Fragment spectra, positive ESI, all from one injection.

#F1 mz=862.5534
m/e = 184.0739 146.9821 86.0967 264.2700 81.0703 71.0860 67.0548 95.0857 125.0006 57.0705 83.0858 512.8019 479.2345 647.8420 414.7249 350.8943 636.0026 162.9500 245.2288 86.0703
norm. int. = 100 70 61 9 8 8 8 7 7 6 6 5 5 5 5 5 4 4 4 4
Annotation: Formula: undetermined. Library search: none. Retention time: 7.3 min.

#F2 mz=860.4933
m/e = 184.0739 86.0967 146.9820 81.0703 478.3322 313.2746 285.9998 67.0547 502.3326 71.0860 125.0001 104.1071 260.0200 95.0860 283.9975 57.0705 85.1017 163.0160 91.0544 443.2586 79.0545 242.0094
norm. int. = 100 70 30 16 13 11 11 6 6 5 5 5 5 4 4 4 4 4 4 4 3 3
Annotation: Formula: undetermined. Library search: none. Retention time: 7.4 min.

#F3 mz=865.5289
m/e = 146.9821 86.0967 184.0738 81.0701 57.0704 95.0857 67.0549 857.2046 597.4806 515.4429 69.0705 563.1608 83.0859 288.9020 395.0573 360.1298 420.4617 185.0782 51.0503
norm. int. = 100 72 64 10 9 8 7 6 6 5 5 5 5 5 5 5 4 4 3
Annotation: Formula: undetermined. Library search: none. Retention time: 7.6 min.

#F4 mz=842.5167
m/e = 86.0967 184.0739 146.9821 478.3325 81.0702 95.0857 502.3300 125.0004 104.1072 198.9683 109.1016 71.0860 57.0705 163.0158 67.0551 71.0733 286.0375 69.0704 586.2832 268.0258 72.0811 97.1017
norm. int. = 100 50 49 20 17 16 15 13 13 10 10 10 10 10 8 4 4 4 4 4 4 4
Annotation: Formula: undetermined. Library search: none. Retention time: 7.6 min.

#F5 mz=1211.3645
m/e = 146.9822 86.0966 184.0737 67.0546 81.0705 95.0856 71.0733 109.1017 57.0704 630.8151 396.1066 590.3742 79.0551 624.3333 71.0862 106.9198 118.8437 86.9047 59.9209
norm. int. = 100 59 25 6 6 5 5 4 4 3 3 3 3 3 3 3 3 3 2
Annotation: Formula: undetermined. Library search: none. Retention time: 7.7 min.

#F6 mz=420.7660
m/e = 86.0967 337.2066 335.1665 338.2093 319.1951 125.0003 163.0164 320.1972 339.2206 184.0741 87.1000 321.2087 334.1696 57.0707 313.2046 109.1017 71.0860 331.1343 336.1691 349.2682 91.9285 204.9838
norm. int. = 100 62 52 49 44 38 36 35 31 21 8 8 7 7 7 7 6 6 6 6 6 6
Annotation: Formula: undetermined. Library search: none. Retention time: 7.7 min.

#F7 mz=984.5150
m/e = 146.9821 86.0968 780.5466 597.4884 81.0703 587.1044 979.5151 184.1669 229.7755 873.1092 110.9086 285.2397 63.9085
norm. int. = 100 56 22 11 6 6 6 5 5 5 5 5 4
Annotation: Formula: undetermined. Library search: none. Retention time: 7.7 min.

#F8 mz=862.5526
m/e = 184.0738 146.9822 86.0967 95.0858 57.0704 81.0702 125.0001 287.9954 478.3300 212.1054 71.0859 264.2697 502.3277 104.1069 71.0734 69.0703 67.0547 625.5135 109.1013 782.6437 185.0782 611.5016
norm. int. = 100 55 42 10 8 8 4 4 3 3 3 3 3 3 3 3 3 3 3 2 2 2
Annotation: Ion formula probably C46H82NNaO10P+. Another ion of the same compound would help confirm this. Confidence 0.57. Retention time: 7.8 min.
Fragment ions: 57.0704 = C4H9+; 81.0702 = C6H9+; 86.0967 = C5H12N+; 95.0858 = C7H11+; 146.9822 = C2H5NaO4P+

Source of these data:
Run details: a blank or control run
